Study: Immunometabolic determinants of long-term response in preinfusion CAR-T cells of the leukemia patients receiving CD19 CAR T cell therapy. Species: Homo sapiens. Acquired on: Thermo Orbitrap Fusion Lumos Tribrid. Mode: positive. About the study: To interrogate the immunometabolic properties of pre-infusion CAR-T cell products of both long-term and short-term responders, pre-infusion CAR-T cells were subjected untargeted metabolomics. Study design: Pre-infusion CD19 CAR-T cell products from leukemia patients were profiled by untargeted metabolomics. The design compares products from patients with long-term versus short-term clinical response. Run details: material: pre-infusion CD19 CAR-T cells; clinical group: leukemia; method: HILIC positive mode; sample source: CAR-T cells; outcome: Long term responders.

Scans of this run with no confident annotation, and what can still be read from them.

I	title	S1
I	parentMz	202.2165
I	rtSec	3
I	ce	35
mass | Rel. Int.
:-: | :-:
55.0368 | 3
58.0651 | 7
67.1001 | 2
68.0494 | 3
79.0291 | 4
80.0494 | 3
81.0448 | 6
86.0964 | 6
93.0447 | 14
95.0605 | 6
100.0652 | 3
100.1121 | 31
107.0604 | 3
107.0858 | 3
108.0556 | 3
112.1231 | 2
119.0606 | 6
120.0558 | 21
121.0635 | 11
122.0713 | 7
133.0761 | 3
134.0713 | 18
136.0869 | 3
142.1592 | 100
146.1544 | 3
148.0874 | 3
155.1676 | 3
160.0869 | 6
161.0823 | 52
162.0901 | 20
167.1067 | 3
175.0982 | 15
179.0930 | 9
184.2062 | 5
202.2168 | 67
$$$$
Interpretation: Best ion formula, uncertain: C12H28NO+. This spectrum alone may not be enough to confirm it. The spectrum may be mixed.

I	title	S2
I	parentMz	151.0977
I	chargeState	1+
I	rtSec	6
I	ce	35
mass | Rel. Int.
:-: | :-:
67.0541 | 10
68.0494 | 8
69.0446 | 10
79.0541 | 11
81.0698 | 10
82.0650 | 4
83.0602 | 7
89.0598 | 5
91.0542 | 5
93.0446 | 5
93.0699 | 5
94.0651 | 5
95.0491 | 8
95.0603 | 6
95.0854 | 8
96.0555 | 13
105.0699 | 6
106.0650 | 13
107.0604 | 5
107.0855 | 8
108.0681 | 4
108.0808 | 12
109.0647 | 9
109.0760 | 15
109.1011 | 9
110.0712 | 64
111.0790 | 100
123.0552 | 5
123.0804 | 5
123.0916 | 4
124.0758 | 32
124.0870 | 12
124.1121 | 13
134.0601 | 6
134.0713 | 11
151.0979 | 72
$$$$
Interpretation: Composition C7H11N4+; not identified further. This scan alone may not settle the call.
Peaks: m/z 151.0979 C7H11N4+ precursor; m/z 134.0713 C7H8N3+ (loss of NH3); m/z 124.0870 C6H10N3+ (loss of HCN); m/z 110.0712 C5H8N3+ (loss of C2H3N); m/z 109.0760 C6H9N2+ (loss of CH2N2); m/z 107.0604 C6H7N2+ (loss of CH4N2); m/z 96.0555 C4H6N3+ (loss of C3H5N); m/z 95.0603 C5H7N2+ (loss of C2H4N2); m/z 94.0651 C6H8N+ (loss of CH3N3); m/z 93.0446 C5H5N2+ (loss of C2H6N2); m/z 83.0602 C4H7N2+ (loss of C3H4N2); m/z 82.0650 C5H8N+ (loss of C2H3N3); m/z 69.0446 C3H5N2+ (loss of C4H6N2); m/z 68.0494 C4H6N+ (loss of C3H5N3); m/z 67.0541 C5H7+ (loss of C2H4N4)

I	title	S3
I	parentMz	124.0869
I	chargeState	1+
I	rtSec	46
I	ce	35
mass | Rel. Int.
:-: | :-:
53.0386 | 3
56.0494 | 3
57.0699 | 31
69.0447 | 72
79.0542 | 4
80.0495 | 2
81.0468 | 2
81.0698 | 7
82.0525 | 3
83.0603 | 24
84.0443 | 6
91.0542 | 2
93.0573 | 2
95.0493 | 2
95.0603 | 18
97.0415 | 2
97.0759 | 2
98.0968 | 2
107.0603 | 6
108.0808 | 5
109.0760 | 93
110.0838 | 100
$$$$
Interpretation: Composition C6H10N3+; not identified further.

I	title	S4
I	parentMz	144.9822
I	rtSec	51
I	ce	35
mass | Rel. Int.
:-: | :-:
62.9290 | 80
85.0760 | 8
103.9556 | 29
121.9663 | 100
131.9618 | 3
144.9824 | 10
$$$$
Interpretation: Reads as inorganic or metal-containing ion.

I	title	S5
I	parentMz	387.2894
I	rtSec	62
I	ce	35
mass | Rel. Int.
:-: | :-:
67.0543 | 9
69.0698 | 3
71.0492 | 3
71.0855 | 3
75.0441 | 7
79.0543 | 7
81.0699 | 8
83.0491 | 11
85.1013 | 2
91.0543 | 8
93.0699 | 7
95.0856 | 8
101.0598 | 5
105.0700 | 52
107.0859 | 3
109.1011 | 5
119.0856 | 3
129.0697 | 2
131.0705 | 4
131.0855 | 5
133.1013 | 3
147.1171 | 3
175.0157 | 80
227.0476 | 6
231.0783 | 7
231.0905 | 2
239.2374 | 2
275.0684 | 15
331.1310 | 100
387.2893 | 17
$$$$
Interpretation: Fragments with one fitting formula: 105.0700 C8H9+, 101.0598 C5H9O2+, 95.0856 C7H11+, 93.0699 C7H9+, 91.0543 C7H7+, 83.0491 C5H7O+, 81.0699 C6H9+, 79.0543 C6H7+, 75.0441 C3H7O2+, 67.0543 C5H7+. No confident formula. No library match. The spectrum may be mixed.

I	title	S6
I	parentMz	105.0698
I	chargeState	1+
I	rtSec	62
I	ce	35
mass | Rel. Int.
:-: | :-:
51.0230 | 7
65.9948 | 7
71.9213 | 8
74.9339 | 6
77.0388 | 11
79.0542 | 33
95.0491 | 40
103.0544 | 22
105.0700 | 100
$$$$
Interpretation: Composition C8H9+; not identified further. May be an in-source fragment.

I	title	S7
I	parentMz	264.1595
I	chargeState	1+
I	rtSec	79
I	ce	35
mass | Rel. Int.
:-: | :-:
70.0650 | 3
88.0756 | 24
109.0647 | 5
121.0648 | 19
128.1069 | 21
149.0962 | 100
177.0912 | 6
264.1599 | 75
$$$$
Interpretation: [M+H]+ of C15H21NO3; a weak lead is 1-(4-methoxyphenyl)-2-methyl-2-morpholin-4-ylpropan-1-one, COc1ccc(C(=O)C(C)(C)N2CCOCC2)cc1 or something close to it. Likely class: Organooxygen compounds.
Peaks: m/z 264.1599 C15H22NO3+ precursor; m/z 177.0912 C11H13O2+ (loss of C4H9NO); m/z 149.0962 C10H13O+; m/z 128.1069 C7H14NO+; m/z 121.0648 C8H9O+; m/z 109.0647 C7H9O+; m/z 88.0756 C4H10NO+
Structure candidates for C15H21NO3 [M+H]+, most likely first: 1-(4-methoxyphenyl)-2-methyl-2-morpholin-4-ylpropan-1-one, COc1ccc(C(=O)C(C)(C)N2CCOCC2)cc1 (0.34); 1-(3-methoxyphenyl)-2-methyl-2-morpholin-4-ylpropan-1-one, COc1cccc(C(=O)C(C)(C)N2CCOCC2)c1 (0.26); other (0.40)

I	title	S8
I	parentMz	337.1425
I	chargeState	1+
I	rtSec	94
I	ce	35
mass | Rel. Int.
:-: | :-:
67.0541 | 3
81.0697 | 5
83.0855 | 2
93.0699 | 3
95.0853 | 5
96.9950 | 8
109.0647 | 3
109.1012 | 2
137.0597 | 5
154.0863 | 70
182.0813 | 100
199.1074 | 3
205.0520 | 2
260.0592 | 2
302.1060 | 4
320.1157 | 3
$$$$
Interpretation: Best ion formula, uncertain: C13H25N2O6S+.
Peaks: m/z 302.1060 C13H20NO5S+ (loss of H2O + NH3); m/z 182.0813 C9H12NO3+; m/z 154.0863 C8H12NO2+; m/z 137.0597 C8H9O2+; m/z 96.9950 CH5O3S+; m/z 95.0853 C7H11+; m/z 81.0697 C6H9+

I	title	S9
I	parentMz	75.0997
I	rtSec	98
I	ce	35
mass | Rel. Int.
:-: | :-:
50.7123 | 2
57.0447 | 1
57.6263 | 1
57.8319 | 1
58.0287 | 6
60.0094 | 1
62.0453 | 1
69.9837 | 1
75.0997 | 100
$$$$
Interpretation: Best ion formula, uncertain: C4H12N+. What was isolated is the M+1 isotope of that ion.

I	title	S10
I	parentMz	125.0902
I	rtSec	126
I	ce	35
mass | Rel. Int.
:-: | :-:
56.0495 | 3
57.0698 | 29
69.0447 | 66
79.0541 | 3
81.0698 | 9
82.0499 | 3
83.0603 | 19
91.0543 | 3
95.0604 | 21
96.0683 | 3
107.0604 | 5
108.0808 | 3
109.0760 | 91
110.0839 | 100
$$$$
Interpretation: Composition C6H10N3+; not identified further. What was isolated is the M+1 isotope of that ion. The spectrum may be mixed.

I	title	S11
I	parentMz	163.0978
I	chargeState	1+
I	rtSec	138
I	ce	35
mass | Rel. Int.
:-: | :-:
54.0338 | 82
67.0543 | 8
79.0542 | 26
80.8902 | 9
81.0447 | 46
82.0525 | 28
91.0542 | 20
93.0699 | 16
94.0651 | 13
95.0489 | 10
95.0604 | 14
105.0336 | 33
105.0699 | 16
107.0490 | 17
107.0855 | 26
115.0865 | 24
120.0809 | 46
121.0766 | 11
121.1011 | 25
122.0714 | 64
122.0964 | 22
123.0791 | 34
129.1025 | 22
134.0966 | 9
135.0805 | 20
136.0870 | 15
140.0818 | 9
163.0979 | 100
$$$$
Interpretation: Losses from the precursor: HCN to 136.0870. Ranked ion formulas (unconfirmed): C8H11N4+ (score 0.74, explains 68%). Under C8H11N4+: main product ions: 136.0870 C7H10N3+, 122.0714 C6H8N3+, 121.0766 C7H9N2+, 95.0604 C5H7N2+, 94.0651 C6H8N+, 81.0447 C4H5N2+, 79.0542 C6H7+, 67.0543 C5H7+, 54.0338 C3H4N+. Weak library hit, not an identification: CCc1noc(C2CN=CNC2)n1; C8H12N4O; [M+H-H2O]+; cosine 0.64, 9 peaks.

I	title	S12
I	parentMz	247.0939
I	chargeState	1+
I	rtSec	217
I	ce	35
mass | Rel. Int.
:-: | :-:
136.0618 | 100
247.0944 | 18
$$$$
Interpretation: Best ion formula, uncertain: C10H11N6O2+.
Peaks: m/z 247.0944 C10H11N6O2+ precursor; m/z 136.0618 C5H6N5+

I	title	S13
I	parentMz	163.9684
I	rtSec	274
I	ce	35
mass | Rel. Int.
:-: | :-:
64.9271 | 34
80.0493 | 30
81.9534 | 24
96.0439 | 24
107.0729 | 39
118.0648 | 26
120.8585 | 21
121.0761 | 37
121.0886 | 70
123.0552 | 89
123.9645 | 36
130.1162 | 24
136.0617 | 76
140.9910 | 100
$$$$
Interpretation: No confident formula. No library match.

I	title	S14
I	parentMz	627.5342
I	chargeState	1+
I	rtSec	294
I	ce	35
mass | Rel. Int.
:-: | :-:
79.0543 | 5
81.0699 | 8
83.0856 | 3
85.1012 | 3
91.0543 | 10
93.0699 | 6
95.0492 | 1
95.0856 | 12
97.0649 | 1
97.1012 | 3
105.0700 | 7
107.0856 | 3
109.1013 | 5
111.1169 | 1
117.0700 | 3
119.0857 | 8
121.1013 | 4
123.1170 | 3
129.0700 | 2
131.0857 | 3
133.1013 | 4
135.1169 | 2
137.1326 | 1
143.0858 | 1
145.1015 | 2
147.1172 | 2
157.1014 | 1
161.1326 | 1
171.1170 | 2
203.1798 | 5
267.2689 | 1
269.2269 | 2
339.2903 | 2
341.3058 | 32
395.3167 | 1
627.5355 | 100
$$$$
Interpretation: Best ion formula, uncertain: C41H71O4+.
Peaks: m/z 627.5355 C41H71O4+ precursor; m/z 341.3058 C21H41O3+; m/z 339.2903 C21H39O3+; m/z 269.2269 C20H29+; m/z 203.1798 C15H23+; m/z 171.1170 C13H15+; m/z 147.1172 C11H15+; m/z 145.1015 C11H13+; m/z 137.1326 C10H17+; m/z 135.1169 C10H15+; m/z 133.1013 C10H13+; m/z 131.0857 C10H11+; m/z 129.0700 C10H9+; m/z 123.1170 C9H15+; m/z 121.1013 C9H13+; m/z 119.0857 C9H11+; m/z 117.0700 C9H9+; m/z 109.1013 C8H13+; m/z 107.0856 C8H11+; m/z 105.0700 C8H9+; m/z 97.1012 C7H13+; m/z 95.0856 C7H11+; m/z 93.0699 C7H9+; m/z 91.0543 C7H7+; m/z 85.1012 C6H13+; m/z 83.0856 C6H11+; m/z 81.0699 C6H9+; m/z 79.0543 C6H7+

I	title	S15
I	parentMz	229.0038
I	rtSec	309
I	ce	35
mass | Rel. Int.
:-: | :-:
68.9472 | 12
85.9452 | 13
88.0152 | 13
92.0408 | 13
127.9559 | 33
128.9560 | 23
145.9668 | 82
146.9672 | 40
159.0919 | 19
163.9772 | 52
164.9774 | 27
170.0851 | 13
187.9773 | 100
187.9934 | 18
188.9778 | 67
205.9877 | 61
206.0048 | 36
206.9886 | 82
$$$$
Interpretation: Reads as inorganic or metal-containing ion.
